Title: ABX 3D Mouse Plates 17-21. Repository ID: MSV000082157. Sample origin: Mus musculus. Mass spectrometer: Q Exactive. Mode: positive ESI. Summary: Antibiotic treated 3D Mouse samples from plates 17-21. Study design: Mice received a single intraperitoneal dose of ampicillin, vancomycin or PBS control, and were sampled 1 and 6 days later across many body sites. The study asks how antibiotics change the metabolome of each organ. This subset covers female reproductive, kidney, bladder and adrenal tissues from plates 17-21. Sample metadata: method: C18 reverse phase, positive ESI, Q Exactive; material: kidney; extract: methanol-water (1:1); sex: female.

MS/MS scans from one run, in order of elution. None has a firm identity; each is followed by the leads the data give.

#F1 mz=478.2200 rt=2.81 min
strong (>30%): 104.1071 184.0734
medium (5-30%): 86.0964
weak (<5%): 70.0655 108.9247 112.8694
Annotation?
Tentative formulas, best first: C21H37NO9P+ (score 0.32, explains 85%). Fragments with one fitting formula: 104.1071 C5H14NO+, 86.0964 C5H12N+.

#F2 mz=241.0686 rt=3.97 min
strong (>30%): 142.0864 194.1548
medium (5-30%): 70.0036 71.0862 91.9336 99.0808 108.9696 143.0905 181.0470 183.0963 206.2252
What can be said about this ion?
Fragments with one fitting formula: 99.0808 C6H11O+, 71.0862 C5H11+.

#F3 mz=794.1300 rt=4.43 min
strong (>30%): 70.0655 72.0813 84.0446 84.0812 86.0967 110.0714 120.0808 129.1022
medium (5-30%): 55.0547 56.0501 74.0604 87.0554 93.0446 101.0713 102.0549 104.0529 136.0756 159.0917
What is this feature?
Fragments with one fitting formula: 159.0917 C10H11N2+, 136.0756 C8H10NO+, 129.1022 C6H13N2O+, 120.0808 C8H10N+, 110.0714 C5H8N3+, 102.0549 C4H8NO2+, 101.0713 C4H9N2O+, 93.0446 C5H5N2+, 87.0554 C3H7N2O+, 86.0967 C5H12N+, 84.0812 C5H10N+, 84.0446 C4H6NO+, 74.0604 C3H8NO+, 72.0813 C4H10N+, 70.0655 C4H8N+, 56.0501 C3H6N+, 55.0547 C4H7+.

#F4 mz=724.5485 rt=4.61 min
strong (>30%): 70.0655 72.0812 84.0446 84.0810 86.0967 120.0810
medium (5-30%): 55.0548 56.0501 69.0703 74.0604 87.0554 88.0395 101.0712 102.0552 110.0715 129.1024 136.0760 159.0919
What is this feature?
Tentative formulas, best first: C40H74N3O8+ (score 0.32, explains 100%). Fragments with one fitting formula: 159.0919 C10H11N2+, 136.0760 C8H10NO+, 129.1024 C6H13N2O+, 120.0810 C8H10N+, 110.0715 C5H8N3+, 102.0552 C4H8NO2+, 101.0712 C4H9N2O+, 88.0395 C3H6NO2+, 87.0554 C3H7N2O+, 86.0967 C5H12N+, 84.0810 C5H10N+, 84.0446 C4H6NO+, 74.0604 C3H8NO+, 72.0812 C4H10N+, 70.0655 C4H8N+, 69.0703 C5H9+, 56.0501 C3H6N+, 55.0548 C4H7+.

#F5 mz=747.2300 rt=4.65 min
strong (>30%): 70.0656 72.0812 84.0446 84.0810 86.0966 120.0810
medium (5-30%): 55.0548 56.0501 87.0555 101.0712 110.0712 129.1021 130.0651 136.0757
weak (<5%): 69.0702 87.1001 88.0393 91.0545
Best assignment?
Tentative formulas, best first: C40H35N4O11+ (score 0.08, explains 98%). Fragments with one fitting formula: 136.0757 C8H10NO+, 130.0651 C9H8N+, 129.1021 C6H13N2O+, 120.0810 C8H10N+, 110.0712 C5H8N3+, 101.0712 C4H9N2O+, 87.0555 C3H7N2O+, 86.0966 C5H12N+, 84.0810 C5H10N+, 84.0446 C4H6NO+, 72.0812 C4H10N+, 70.0656 C4H8N+, 56.0501 C3H6N+, 55.0548 C4H7+.

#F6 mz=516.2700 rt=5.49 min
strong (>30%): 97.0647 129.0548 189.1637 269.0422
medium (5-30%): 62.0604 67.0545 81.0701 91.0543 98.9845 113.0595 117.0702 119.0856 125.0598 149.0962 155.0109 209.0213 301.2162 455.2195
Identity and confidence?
Tentative composition C25H43NO8P+.
Peaks: 62.0604: C2H8NO+; 67.0545: C5H7+; 81.0701: C6H9+; 91.0543: C7H7+; 97.0647: C6H9O+; 98.9845: H4O4P+; 113.0595: C6H9O2+; 117.0702: C9H9+; 119.0856: C9H11+; 125.0598: C7H9O2+; 129.0548: C6H9O3+; 149.0962: C10H13O+; 155.0109: C3H8O5P+; 189.1637: C14H21+; 209.0213: C6H10O6P+; 269.0422: C8H14O8P+; 301.2162: C20H29O2+; 455.2195: C23H36O7P+ (C2H7NO lost)

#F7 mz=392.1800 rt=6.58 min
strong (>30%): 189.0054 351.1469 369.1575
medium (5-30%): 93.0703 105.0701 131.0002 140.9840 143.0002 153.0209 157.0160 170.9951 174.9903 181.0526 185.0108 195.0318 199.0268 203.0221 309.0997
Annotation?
Fragments with one fitting formula: 105.0701 C8H9+, 93.0703 C7H9+.

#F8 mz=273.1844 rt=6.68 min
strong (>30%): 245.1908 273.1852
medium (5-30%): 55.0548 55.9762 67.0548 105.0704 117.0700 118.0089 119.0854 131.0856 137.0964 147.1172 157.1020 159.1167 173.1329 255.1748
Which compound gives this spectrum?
Tentative composition C18H25O2+. This scan alone may not settle the call.
Peaks: 55.0548: C4H7+; 67.0548: C5H7+; 105.0704: C8H9+; 117.0700: C9H9+; 119.0854: C9H11+; 131.0856: C10H11+; 137.0964: C9H13O+; 147.1172: C11H15+; 157.1020: C12H13+; 159.1167: C12H15+; 173.1329: C13H17+; 245.1908: C17H25O+ (CO lost); 255.1748: C18H23O+ (H2O lost); 273.1852: C18H25O2+ (precursor)

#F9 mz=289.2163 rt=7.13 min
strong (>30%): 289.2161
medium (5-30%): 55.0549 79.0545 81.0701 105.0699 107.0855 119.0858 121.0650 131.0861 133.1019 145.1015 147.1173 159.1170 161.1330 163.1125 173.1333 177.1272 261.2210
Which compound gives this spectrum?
The ion is C19H29O2+. This scan alone may not settle the call.
Peaks: 55.0549: C4H7+; 79.0545: C6H7+; 81.0701: C6H9+; 105.0699: C8H9+; 107.0855: C8H11+; 119.0858: C9H11+; 121.0650: C8H9O+; 131.0861: C10H11+; 133.1019: C10H13+; 145.1015: C11H13+; 147.1173: C11H15+; 159.1170: C12H15+; 161.1330: C12H17+; 163.1125: C11H15O+; 173.1333: C13H17+; 177.1272: C12H17O+; 261.2210: C18H29O+ (CO lost); 289.2161: C19H29O2+ (precursor)

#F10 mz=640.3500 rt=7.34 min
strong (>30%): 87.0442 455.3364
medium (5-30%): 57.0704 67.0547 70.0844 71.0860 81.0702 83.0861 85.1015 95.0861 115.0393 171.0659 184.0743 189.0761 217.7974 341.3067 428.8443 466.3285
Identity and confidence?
Tentative formulas, best first: C36H50NO9+ (score 0.20, explains 80%). Fragments with one fitting formula: 115.0393 C5H7O3+, 95.0861 C7H11+, 87.0442 C4H7O2+, 85.1015 C6H13+, 83.0861 C6H11+, 81.0702 C6H9+, 71.0860 C5H11+, 67.0547 C5H7+, 57.0704 C4H9+.
